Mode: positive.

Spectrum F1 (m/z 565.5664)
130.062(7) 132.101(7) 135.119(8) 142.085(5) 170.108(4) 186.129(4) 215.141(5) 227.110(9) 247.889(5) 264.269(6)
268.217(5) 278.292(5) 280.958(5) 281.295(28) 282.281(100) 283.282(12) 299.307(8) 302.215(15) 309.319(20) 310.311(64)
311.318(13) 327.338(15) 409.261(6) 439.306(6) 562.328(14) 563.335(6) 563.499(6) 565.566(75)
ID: Tentatively N-[2-(hexadecanoylamino)ethyl]octadecanamide, CCCCCCCCCCCCCCCCCC(=O)NCCNC(=O)CCCCCCCCCCCCCCC or a related isomer (C36H72N2O2, [M+H]+). This scan alone may not settle the call. RT 8.9 min.
Peak formulas, by exact mass: 565.566 = C36H73N2O2+ precursor | 327.338 = C20H43N2O+ | 310.311 = C20H40NO+ | 299.307 = C18H39N2O+ | 282.281 = C18H36NO+ | 281.295 = C18H37N2+ | 264.269 = C18H34N+
Chance of each structure for C36H72N2O2 [M+H]+: N-[2-(hexadecanoylamino)ethyl]octadecanamide, CCCCCCCCCCCCCCCCCC(=O)NCCNC(=O)CCCCCCCCCCCCCCC, p=0.69 | something else, p=0.31

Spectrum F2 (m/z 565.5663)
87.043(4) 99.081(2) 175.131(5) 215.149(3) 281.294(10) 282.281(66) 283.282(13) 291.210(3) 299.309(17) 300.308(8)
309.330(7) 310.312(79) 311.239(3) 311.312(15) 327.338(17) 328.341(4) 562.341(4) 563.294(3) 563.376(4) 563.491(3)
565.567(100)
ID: [M+H]+ of C36H72N2O2; probably N-[2-(hexadecanoylamino)ethyl]octadecanamide, CCCCCCCCCCCCCCCCCC(=O)NCCNC(=O)CCCCCCCCCCCCCCC or a near isomer. RT 8.9 min.
Peak formulas, by exact mass: 565.567 = C36H73N2O2+ precursor | 327.338 = C20H43N2O+ | 310.312 = C20H40NO+ | 309.330 = C20H41N2+ | 299.309 = C18H39N2O+ | 282.281 = C18H36NO+
Chance of each structure for C36H72N2O2 [M+H]+: N-[2-(hexadecanoylamino)ethyl]octadecanamide, CCCCCCCCCCCCCCCCCC(=O)NCCNC(=O)CCCCCCCCCCCCCCC, p=0.71 | something else, p=0.29

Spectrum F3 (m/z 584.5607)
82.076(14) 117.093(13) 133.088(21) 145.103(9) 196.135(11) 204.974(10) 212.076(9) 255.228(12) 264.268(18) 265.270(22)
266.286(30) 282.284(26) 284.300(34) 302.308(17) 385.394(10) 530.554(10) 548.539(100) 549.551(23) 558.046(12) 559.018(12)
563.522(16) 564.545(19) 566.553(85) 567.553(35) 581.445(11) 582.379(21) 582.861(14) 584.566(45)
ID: Composition C36H74NO4+; not identified further. RT 8.9 min.

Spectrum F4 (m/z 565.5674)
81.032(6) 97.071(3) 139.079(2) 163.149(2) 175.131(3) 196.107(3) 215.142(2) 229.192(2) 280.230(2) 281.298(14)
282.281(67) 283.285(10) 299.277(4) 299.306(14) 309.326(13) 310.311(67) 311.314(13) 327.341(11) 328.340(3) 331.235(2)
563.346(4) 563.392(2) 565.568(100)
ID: [M+H]+ of C36H72N2O2; probably N-[2-(hexadecanoylamino)ethyl]octadecanamide, CCCCCCCCCCCCCCCCCC(=O)NCCNC(=O)CCCCCCCCCCCCCCC or a near isomer. RT 8.9 min.
Peak formulas, by exact mass: 565.568 = C36H73N2O2+ precursor | 327.341 = C20H43N2O+ | 310.311 = C20H40NO+ | 299.306 = C18H39N2O+ | 282.281 = C18H36NO+ | 281.298 = C18H37N2+
Chance of each structure for C36H72N2O2 [M+H]+: N-[2-(hexadecanoylamino)ethyl]octadecanamide, CCCCCCCCCCCCCCCCCC(=O)NCCNC(=O)CCCCCCCCCCCCCCC, p=0.72 | something else, p=0.28

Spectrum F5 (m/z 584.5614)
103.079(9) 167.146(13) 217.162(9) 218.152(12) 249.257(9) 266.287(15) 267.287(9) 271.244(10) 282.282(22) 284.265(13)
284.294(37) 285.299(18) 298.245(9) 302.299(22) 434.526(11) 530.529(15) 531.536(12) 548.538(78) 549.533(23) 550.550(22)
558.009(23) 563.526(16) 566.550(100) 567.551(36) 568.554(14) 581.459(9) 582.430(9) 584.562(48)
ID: Composition C36H74NO4+; not identified further. This scan alone may not settle the call. RT 8.9 min.

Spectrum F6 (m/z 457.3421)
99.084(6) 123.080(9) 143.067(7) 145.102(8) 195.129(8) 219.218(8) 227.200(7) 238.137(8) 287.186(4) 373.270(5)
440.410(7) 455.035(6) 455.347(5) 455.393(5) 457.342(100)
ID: Tentative composition C28H45N2O3+. RT 8.9 min.

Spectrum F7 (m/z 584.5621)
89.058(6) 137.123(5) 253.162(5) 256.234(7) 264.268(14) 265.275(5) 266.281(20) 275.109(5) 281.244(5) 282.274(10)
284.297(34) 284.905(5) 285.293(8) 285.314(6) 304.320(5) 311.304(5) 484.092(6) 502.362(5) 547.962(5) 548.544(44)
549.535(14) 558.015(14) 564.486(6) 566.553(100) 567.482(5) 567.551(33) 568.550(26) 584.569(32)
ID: C36H74NO4+; most likely C36H73NO4 as [M+H]+. No structure assigned. RT 8.9 min.
Peak formulas, by exact mass: 584.569 = C36H74NO4+ precursor | 566.553 = C36H72NO3+ | 548.544 = C36H70NO2+ | 284.297 = C18H38NO+

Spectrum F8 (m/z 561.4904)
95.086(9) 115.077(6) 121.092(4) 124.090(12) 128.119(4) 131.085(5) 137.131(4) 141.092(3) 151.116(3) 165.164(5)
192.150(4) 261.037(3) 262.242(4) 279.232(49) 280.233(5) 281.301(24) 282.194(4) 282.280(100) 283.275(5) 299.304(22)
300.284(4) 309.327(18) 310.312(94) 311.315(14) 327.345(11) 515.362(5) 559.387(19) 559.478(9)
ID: Tentative composition C36H65O4+. This scan alone may not settle the call. Much of the strong signal is not assigned to this ion. RT 9.0 min.

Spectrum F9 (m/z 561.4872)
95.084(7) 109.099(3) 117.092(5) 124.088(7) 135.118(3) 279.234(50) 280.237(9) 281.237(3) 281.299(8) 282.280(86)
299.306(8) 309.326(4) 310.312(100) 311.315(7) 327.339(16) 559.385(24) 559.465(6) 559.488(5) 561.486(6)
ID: Tentative composition C36H65O4+. This scan alone may not settle the call. Much of the strong signal is not assigned to this ion. RT 9.0 min.

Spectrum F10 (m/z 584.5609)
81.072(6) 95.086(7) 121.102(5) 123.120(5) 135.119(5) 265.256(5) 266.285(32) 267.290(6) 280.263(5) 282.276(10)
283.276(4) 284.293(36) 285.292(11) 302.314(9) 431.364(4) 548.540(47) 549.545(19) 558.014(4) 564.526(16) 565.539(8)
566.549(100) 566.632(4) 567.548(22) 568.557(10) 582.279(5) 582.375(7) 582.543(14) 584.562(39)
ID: Composition C36H74NO4+; not identified further. This scan alone may not settle the call. RT 9.0 min.

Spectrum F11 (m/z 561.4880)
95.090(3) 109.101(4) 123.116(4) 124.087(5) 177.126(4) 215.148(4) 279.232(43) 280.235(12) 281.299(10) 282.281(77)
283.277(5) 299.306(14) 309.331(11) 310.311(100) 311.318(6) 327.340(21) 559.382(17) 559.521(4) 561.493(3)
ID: Tentative composition C36H65O4+. This scan alone may not settle the call. Much of the strong signal is not assigned to this ion. RT 9.0 min.

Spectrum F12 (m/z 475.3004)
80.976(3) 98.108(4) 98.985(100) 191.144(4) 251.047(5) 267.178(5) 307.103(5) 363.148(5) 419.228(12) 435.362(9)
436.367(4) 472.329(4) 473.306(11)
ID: Tentative composition C28H44O4P+. This scan alone may not settle the call. RT 9.0 min.
Peak formulas, by exact mass: 251.047 = C12H12O4P+ | 98.985 = H4O4P+
Chance of each structure for C28H43O4P [M+H]+: CC(C)(C)CC(C)(C)c1ccc(OP(=O)(O)Oc2ccc(C(C)(C)CC(C)(C)C)cc2)cc1, p=0.11 | bis(2,4-ditert-butylphenyl) hydrogen phosphate, CC(C)(C)c1ccc(OP(=O)(O)Oc2ccc(C(C)(C)C)cc2C(C)(C)C)c(C(C)(C)C)c1, p=0.04 | something else, p=0.85

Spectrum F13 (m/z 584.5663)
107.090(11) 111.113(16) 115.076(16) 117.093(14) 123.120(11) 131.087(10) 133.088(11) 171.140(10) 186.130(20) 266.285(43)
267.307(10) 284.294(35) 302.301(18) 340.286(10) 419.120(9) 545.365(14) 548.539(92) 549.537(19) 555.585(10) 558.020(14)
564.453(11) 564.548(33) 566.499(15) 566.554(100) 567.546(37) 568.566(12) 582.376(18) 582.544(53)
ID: Fragments with one fitting formula: 171.140 C10H19O2+, 131.087 C10H11+, 117.093 C6H13O2+, 115.076 C6H11O2+. RT 9.0 min.

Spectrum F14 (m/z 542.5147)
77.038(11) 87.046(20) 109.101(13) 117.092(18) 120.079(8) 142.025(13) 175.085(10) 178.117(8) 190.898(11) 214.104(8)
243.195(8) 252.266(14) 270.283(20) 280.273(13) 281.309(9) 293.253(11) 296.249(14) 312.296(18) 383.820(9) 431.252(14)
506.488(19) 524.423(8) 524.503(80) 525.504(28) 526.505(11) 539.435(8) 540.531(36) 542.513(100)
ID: Tentative composition C33H68NO4+. RT 9.1 min.

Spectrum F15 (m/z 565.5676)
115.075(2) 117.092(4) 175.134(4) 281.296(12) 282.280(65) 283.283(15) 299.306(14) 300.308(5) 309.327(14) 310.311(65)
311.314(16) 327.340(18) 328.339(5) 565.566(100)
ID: [M+H]+ of C36H72N2O2; probably N-[2-(hexadecanoylamino)ethyl]octadecanamide, CCCCCCCCCCCCCCCCCC(=O)NCCNC(=O)CCCCCCCCCCCCCCC or a near isomer. Class: Fatty Acyls. RT 9.1 min.
Peak formulas, by exact mass: 565.566 = C36H73N2O2+ precursor | 327.340 = C20H43N2O+ | 310.311 = C20H40NO+ | 309.327 = C20H41N2+ | 299.306 = C18H39N2O+ | 282.280 = C18H36NO+ | 281.296 = C18H37N2+ | 117.092 = C6H13O2+
Chance of each structure for C36H72N2O2 [M+H]+: N-[2-(hexadecanoylamino)ethyl]octadecanamide, CCCCCCCCCCCCCCCCCC(=O)NCCNC(=O)CCCCCCCCCCCCCCC, p=0.73 | something else, p=0.27

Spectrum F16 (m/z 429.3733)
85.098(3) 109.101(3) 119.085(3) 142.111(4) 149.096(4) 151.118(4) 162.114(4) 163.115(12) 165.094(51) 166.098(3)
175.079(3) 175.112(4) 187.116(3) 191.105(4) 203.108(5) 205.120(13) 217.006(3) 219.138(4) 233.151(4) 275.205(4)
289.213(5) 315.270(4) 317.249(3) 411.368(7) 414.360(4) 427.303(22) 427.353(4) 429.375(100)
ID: Composition C29H49O2+; not identified further. RT 9.1 min.

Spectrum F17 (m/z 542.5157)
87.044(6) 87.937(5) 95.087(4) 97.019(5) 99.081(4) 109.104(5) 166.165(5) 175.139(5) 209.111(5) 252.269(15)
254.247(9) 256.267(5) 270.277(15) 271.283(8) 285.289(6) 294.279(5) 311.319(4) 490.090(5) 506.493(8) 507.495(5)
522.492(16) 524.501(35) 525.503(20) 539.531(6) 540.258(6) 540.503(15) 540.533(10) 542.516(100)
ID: Tentative composition C33H68NO4+. RT 9.1 min.

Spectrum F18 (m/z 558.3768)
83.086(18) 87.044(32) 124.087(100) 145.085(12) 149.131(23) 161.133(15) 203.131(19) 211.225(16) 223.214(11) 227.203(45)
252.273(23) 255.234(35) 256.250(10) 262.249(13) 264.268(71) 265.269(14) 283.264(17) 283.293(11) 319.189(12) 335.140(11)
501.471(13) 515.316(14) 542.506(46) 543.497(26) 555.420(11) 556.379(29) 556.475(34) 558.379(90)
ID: Fragments with one fitting formula: 161.133 C12H17+, 87.044 C4H7O2+, 83.086 C6H11+. RT 9.1 min.

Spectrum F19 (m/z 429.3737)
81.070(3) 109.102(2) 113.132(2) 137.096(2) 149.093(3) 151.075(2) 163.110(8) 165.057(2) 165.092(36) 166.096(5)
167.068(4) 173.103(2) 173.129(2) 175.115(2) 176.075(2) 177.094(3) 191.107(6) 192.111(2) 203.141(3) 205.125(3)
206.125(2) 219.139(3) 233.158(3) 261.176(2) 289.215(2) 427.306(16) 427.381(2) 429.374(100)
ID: Composition C29H49O2+; not identified further. This scan alone may not settle the call. RT 9.1 min.
Peak formulas, by exact mass: 429.374 = C29H49O2+ precursor | 219.139 = C14H19O2+ | 205.125 = C13H17O2+ | 191.107 = C12H15O2+ | 165.092 = C10H13O2+ | 151.075 = C9H11O2+ | 137.096 = C9H13O+ | 109.102 = C8H13+ | 81.070 = C6H9+

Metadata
Organism or sample type: Homo sapiens
Mass spectrometer: maXis
Study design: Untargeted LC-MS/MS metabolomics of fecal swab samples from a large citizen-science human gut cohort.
Clinical group: healthy
Material: feces
Extract: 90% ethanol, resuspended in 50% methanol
Title: AmericanGut3K dataset
MassIVE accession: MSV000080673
